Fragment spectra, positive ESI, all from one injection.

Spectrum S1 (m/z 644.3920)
303.2504 (rel. 100) "C17H35O4+",
285.2380 (rel. 73) "C17H33O3+",
429.3342 (rel. 33) "C28H45O3+",
304.2541 (rel. 21),
286.2455 (rel. 18),
447.3441 (rel. 15) "C28H47O4+ loss of CH11NO10",
430.3419 (rel. 8),
357.2778 (rel. 7),
109.0973 (rel. 7),
448.3513 (rel. 4),
97.0236 (rel. 4),
411.3102 (rel. 4),
358.2762 (rel. 3),
123.1135 (rel. 3)
Annotation: Best ion formula, uncertain: C29H58NO14+. Observed at 18.3 min.

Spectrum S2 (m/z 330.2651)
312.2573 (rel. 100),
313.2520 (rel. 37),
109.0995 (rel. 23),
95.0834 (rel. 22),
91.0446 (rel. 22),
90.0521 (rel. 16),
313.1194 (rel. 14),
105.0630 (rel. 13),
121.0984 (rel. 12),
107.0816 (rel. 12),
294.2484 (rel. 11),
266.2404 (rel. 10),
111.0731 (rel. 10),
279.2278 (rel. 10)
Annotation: Best ion formula, uncertain: C18H36NO4+. Observed at 18.0 min.

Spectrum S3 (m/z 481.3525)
427.3164 (rel. 100) "C28H43O3+ loss of 3 H2O",
428.3303 (rel. 41),
445.3354 (rel. 39),
355.2637 (rel. 26),
446.3315 (rel. 25),
337.2498 (rel. 17),
462.3439 (rel. 14),
396.1252 (rel. 9),
429.3366 (rel. 8),
463.3279 (rel. 8),
373.2745 (rel. 7),
392.2896 (rel. 7),
356.2600 (rel. 7),
105.0753 (rel. 7)
Annotation: Best ion formula, uncertain: C28H49O6+. Class: Steroids and steroid derivatives. A better scan would help confirm this. Estimated probability 0.73. Observed at 19.0 min.

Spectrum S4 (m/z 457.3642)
439.3471 (rel. 100) "C25H47N2O4+ loss of H2O",
421.3409 (rel. 39) "C25H45N2O3+ loss of 2 H2O",
126.0911 (rel. 28) "C7H12NO+",
440.3549 (rel. 25),
422.3615 (rel. 5),
379.3203 (rel. 4) "C24H43O3+ loss of CH6N2O2",
143.1195 (rel. 4),
361.3131 (rel. 4),
269.1407 (rel. 3),
393.3299 (rel. 3)
Annotation: Best ion formula, uncertain: C25H49N2O5+. Estimated probability 0.57. Observed at 18.8 min.
Candidates for C25H48N2O5 [M+H]+, with the chance of each: CCCCCCCCCN1C(=O)N(CCCCCCCCC)C2C(O)C(O)C(O)C(O)C21 0.21; something else 0.79

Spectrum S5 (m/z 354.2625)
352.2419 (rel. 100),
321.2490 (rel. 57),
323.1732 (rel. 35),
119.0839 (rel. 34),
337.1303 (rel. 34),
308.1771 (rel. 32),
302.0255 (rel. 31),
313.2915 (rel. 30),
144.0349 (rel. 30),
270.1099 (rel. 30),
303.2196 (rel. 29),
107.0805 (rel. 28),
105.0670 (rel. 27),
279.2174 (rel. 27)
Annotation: Best ion formula, uncertain: C20H36NO4+. This ion alone may not settle the call. Some main peaks are unassigned, so the spectrum may be mixed. Observed at 17.7 min.

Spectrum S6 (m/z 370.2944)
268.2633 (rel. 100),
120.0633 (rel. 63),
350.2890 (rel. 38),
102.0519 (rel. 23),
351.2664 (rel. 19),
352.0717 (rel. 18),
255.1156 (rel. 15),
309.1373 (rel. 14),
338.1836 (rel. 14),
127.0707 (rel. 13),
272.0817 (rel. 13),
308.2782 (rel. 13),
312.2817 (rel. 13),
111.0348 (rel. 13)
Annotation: Best ion formula, uncertain: C21H40NO4+. Some main peaks are unassigned, so the spectrum may be mixed. Observed at 18.9 min.

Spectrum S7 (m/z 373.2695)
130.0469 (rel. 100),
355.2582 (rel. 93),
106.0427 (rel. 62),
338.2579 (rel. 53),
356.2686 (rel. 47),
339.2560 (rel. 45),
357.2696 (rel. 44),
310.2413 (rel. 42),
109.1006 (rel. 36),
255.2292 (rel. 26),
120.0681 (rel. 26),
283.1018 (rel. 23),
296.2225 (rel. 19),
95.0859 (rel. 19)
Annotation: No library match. No confident formula. Neutral losses: H2O to 355.2582. Small ions: 95.0859 C7H11+. Observed at 18.2 min.

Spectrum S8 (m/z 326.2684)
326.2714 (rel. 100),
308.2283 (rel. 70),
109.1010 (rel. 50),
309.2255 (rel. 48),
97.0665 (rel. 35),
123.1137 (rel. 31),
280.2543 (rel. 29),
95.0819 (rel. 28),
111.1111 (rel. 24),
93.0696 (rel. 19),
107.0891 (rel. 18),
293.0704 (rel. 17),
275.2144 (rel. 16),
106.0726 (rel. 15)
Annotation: Best ion formula, uncertain: C19H36NO3+. Some main peaks are unassigned, so the spectrum may be mixed. Observed at 19.0 min.

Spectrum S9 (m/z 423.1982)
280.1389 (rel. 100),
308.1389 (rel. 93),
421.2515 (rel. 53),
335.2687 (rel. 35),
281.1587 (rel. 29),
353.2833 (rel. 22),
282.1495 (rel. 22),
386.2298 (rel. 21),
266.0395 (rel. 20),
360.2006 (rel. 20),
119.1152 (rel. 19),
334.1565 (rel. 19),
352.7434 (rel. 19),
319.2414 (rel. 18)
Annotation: Best ion formula, uncertain: C23H27N4O4+. A better scan would help confirm this. Observed at 19.0 min.

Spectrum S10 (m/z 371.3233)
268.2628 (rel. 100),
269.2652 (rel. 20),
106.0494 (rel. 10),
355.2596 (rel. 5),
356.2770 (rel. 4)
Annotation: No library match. Candidate ion formulas, none certain: C21H43N2O3+ (score 0.13, explains 41%). Observed at 18.7 min.

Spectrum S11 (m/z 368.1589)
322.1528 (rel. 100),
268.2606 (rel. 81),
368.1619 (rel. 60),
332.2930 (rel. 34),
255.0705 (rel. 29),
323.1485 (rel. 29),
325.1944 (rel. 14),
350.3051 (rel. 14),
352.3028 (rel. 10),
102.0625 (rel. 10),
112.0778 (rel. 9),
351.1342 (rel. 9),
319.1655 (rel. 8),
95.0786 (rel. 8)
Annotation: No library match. No confident formula. Neutral losses: CH2O2 to 322.1528. Observed at 18.7 min.

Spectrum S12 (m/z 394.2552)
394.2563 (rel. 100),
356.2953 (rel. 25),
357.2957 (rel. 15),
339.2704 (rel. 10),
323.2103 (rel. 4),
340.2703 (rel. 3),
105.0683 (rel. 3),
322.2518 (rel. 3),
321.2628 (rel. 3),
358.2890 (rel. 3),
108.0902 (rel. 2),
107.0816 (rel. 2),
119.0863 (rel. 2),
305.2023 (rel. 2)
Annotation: Ion formula C20H37NNaO5+; adduct and structure open. This ion alone may not settle the call. Observed at 17.6 min.

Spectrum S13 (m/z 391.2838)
355.2599 (rel. 100) "C24H35O2+ loss of 2 H2O",
309.2596 (rel. 87) "C23H33+ loss of CH6O4",
373.2792 (rel. 36),
337.2513 (rel. 23) "C24H33O+ loss of 3 H2O",
356.2703 (rel. 23),
310.2620 (rel. 23),
319.2301 (rel. 11),
105.0644 (rel. 9),
374.2746 (rel. 8),
338.2584 (rel. 8),
145.1021 (rel. 6) "C11H13+",
311.2562 (rel. 6) "C19H35O3+ loss of C5H4O",
93.0627 (rel. 6),
107.0847 (rel. 6) "C8H11+"
Annotation: [M+H]+ of C24H38O4; best candidate, uncertain: 12-Ketolithocholic acid, CC(CCC(=O)O)C1CCC2C3CCC4CC(O)CCC4(C)C3CC(=O)C12C. Estimated probability 0.55. Observed at 18.7 min.
Candidates for C24H38O4 [M+H]+, with the chance of each: 12-Ketolithocholic acid, CC(CCC(=O)O)C1CCC2C3CCC4CC(O)CCC4(C)C3CC(=O)C12C 0.55; CC(CCC(=O)O)C1CCC2C3CCC4CCCCC4(C)C3C(=O)C(O)C12C 0.07; 3beta-Hydroxy-11-oxo-5beta-cholan-24-oic Acid, CC(CCC(=O)O)C1CCC2C3CCC4CC(O)CCC4(C)C3C(=O)CC12C 0.04; 3a,7k-chenodeoxy-cholic-acid, CC(CCC(=O)O)C1CCC2C3C(=O)CC4CC(O)CCC4(C)C3CCC12C 0.04; 7beta-Hydroxy-12-oxo-5beta-cholan-24-oic Acid, CC(CCC(=O)O)C1CCC2C3C(O)CC4CCCCC4(C)C3CC(=O)C12C 0.04; something else 0.26

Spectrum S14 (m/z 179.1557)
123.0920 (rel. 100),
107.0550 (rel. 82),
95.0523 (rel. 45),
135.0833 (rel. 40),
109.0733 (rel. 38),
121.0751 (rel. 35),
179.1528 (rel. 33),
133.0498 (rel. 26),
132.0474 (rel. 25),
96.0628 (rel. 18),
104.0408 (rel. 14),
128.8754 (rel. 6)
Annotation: Best ion formula, uncertain: C11H19N2+. A better scan would help confirm this. Some main peaks are unassigned, so the spectrum may be mixed. Observed at 18.4 min.

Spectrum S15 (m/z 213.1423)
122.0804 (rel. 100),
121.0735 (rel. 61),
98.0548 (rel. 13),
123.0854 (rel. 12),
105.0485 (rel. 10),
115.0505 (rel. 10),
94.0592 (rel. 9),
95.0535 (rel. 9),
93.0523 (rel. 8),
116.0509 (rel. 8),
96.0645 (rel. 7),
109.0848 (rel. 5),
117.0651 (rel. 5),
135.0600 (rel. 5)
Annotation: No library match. No confident formula. Small ions: 122.0804 C4H12NO3+, 93.0523 C3H9O3+. Observed at 17.7 min.

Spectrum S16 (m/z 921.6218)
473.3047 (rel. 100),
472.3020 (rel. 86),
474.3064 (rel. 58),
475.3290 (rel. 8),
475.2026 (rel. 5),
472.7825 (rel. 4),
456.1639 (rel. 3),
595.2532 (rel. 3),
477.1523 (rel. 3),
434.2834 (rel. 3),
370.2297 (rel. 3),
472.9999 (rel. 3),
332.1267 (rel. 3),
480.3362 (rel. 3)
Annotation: Best ion formula, uncertain: C52H86N2NaO10+. Estimated probability 0.89. Observed at 17.3 min.

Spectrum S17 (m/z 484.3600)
413.3029 (rel. 100) "C27H41O3+ loss of H9NO3",
431.3157 (rel. 63) "C27H43O4+ loss of 2 H2O + NH3",
414.3069 (rel. 30),
484.3563 (rel. 19) "C27H50NO6+ (precursor)",
432.3145 (rel. 11),
415.3065 (rel. 8),
91.0496 (rel. 6),
433.3146 (rel. 5),
105.0693 (rel. 4) "C8H9+",
145.0991 (rel. 4),
334.2191 (rel. 3),
368.3067 (rel. 3)
Annotation: Likely CC(CCCC(CO)C(=O)O)C1CCC2C3C(O)CC4CC(O)CCC4(C)C3CC(O)C12C or a close isomer (C27H46O6, [M+NH4]+). Estimated probability 0.81. Observed at 17.9 min.
Candidates for C27H46O6 [M+NH4]+, with the chance of each: CC(CCC(O)C(C)C(=O)O)C1CCC2C3C(O)CC4CC(O)CCC4(C)C3CC(O)C12C 0.29; CC(CCCC(C)(O)C(=O)O)C1CCC2C3C(O)CC4CC(O)CCC4(C)C3CC(O)C12C 0.09; CC(CC(O)CC(C)C1CCC2C3C(O)CC4CC(O)CCC4(C)C3CC(O)C12C)C(=O)O 0.08; CC(CCCC(C)C1CCC2C3C(O)C(O)C4CC(O)CCC4(C)C3CC(O)C12C)C(=O)O 0.07; CC(CCCC(CO)C(=O)O)C1CCC2C3C(O)CC4CC(O)CCC4(C)C3CC(O)C12C 0.05; something else 0.42

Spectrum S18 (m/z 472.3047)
472.3019 (rel. 100) "C26H43NNaO5+ (precursor)",
381.3142 (rel. 13) "C25H42NaO+ loss of CHNO4",
399.3277 (rel. 7),
417.3175 (rel. 5),
470.2451 (rel. 4),
382.3182 (rel. 3),
397.2680 (rel. 3) "C24H38NaO3+ loss of C2H5NO2",
400.3230 (rel. 3),
363.2975 (rel. 2),
313.2180 (rel. 2) "C21H29O2+ loss of C5H14NNaO3",
109.0879 (rel. 2),
107.0802 (rel. 2),
113.0747 (rel. 2),
383.3114 (rel. 1)
Annotation: [M+Na]+ of C26H43NO5; best candidate, uncertain: glycodeoxycholic acid, CC(CCC(=O)NCC(=O)O)C1CCC2C3CCC4CC(O)CCC4(C)C3CC(O)C12C. This ion alone may not settle the call. Estimated probability 0.65. Observed at 17.3 min.

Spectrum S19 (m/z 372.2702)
354.2611 (rel. 100) "C20H36NO4+ loss of H2O",
265.2147 (rel. 81) "C17H29O2+ loss of C3H9NO3",
308.2561 (rel. 75) "C19H34NO2+ loss of CH2O2 + H2O",
107.0836 (rel. 36) "C8H11+",
95.0791 (rel. 33),
356.2878 (rel. 29),
336.2573 (rel. 28),
266.2207 (rel. 26),
339.2655 (rel. 24),
355.2549 (rel. 23),
309.2586 (rel. 15),
97.0610 (rel. 14),
326.2523 (rel. 14),
337.2495 (rel. 11)
Annotation: C20H38NO5+; most likely C20H37NO5 as [M+H]+. No structure assigned. A better scan would help confirm this. Estimated probability 0.82. Observed at 17.7 min.

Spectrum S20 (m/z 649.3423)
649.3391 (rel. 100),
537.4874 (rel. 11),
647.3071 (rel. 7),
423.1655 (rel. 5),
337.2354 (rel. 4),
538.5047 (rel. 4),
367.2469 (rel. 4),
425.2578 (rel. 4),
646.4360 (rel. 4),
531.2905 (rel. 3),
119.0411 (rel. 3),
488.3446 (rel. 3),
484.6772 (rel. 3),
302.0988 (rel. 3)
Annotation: Ion formula C29H54NaO14+; adduct and structure open. This ion alone may not settle the call. Observed at 18.9 min.

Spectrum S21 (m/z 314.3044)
296.2968 (rel. 100) "C19H38NO+ loss of H2O",
297.2955 (rel. 32),
100.0816 (rel. 10),
295.1003 (rel. 6),
269.1241 (rel. 5),
109.0604 (rel. 4),
272.0797 (rel. 4),
266.1299 (rel. 4),
299.0605 (rel. 4),
300.1397 (rel. 4),
271.0709 (rel. 4),
291.0440 (rel. 4),
106.0581 (rel. 4),
296.1034 (rel. 4)
Annotation: Best ion formula, uncertain: C19H40NO2+. A better scan would help confirm this. Estimated probability 0.81. Observed at 19.0 min.

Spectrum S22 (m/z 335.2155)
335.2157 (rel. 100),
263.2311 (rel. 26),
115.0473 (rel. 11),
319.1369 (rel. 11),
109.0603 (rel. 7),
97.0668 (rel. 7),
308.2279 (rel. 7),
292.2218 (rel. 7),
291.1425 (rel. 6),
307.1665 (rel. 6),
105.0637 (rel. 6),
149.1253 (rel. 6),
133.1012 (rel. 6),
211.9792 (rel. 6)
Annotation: Best ion formula, uncertain: C18H32NaO4+. This ion alone may not settle the call. Observed at 17.6 min.

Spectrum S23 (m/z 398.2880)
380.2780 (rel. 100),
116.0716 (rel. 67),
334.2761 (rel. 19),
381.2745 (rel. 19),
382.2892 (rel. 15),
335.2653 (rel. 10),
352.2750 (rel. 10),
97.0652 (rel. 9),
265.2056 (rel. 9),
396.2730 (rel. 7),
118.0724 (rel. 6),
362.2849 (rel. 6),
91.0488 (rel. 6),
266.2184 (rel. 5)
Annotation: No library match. No confident formula. Neutral losses: H2O to 380.2780. Small ions: 116.0716 C5H10NO2+. Observed at 18.9 min.

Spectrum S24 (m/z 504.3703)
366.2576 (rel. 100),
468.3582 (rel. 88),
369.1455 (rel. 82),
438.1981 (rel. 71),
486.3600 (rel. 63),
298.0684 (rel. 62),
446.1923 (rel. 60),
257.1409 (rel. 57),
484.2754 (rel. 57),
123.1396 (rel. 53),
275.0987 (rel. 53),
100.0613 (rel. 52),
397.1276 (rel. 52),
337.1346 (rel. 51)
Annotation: Best ion formula, uncertain: C30H50NO5+. A better scan would help confirm this. Some main peaks are unassigned, so the spectrum may be mixed. Observed at 19.0 min.

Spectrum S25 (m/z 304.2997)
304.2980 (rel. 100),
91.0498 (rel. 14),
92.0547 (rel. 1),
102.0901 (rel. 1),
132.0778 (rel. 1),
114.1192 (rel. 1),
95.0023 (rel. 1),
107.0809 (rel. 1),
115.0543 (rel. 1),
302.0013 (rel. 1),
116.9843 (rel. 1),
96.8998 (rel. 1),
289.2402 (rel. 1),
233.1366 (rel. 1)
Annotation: Best ion formula, uncertain: C21H38N+. A better scan would help confirm this. Observed at 18.6 min.

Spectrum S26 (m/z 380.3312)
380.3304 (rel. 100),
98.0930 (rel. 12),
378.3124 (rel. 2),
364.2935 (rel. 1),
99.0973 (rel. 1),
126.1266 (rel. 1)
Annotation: Best ion formula, uncertain: C27H42N+. A better scan would help confirm this. Observed at 18.3 min.

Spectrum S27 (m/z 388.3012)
120.0647 (rel. 100) "C4H10NO3+",
370.2933 (rel. 77) "C21H40NO4+ loss of H2O",
352.2878 (rel. 39),
102.0529 (rel. 28) "C4H8NO2+",
371.2977 (rel. 25),
294.2394 (rel. 18) "C18H32NO2+ loss of C3H10O3",
324.2870 (rel. 15) "C20H38NO2+ loss of CH2O2 + H2O",
353.2920 (rel. 8),
370.4125 (rel. 8),
266.2405 (rel. 7),
299.2372 (rel. 6) "C21H31O+ loss of H11NO4",
129.0573 (rel. 5),
325.2906 (rel. 5),
283.1661 (rel. 4)
Annotation: C21H42NO5+; most likely C21H41NO5 as [M+H]+. No structure assigned. A better scan would help confirm this. Estimated probability 0.84. Observed at 18.9 min.

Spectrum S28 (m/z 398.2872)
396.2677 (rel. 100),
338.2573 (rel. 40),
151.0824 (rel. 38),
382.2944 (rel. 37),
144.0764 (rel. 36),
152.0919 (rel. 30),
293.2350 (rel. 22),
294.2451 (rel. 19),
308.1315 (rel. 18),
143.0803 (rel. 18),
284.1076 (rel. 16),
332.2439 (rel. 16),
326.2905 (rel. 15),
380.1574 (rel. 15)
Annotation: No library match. No confident formula. Observed at 18.2 min.

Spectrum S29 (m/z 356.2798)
338.2681 (rel. 100) "C20H36NO3+ loss of H2O",
339.2709 (rel. 37),
116.0685 (rel. 35) "C5H10NO2+",
356.2825 (rel. 9),
107.0843 (rel. 8) "C8H11+",
340.2914 (rel. 8),
106.0523 (rel. 7),
91.0488 (rel. 7),
354.2044 (rel. 5),
109.1019 (rel. 4) "C8H13+",
173.1022 (rel. 4),
112.1145 (rel. 4),
337.1806 (rel. 3),
322.1552 (rel. 3)
Annotation: C20H38NO4+; most likely C20H37NO4 as [M+H]+. No structure assigned. Estimated probability 0.83. Observed at 18.7 min.

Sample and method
Sample origin: Bacillus
Instrument: micrOTOF-Q II
This injection: material: bacterial culture extract; method: C18 reverse phase, ESI positive, micrOTOF-Q II; setting: marine, Antarctica; medium: A1 liquid medium; insecticidal activity class: C; extract: ethyl acetate
Study: Dataset Creation from GNPS Molcular Networking
Accession: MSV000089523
